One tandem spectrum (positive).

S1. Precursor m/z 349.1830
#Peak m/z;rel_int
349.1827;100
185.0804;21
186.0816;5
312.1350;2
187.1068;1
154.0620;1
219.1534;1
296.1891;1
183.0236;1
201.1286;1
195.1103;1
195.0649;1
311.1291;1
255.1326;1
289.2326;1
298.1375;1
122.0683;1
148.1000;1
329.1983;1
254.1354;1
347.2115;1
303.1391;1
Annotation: Tentatively heptaethylene glycol, OCCOCCOCCOCCOCCOCCOCCO (C14H30O8, [M+Na]+). Class: Organooxygen compounds. Another ion of the same compound would help confirm this. RT = 2.3 min.
Peaks: m/z 349.1827 C14H30NaO8+ precursor; m/z 185.0804 C9H13O4+

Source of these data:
Organism: Homo sapiens
Mass spectrometer: maXis
Preparation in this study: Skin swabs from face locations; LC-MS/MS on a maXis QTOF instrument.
Treatment: Colgate facial cleanser
Time: day 1, 24 hours after first use
Material: facial skin swab
Study: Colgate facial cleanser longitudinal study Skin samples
Keywords: Facial cleanser, skin, temporal
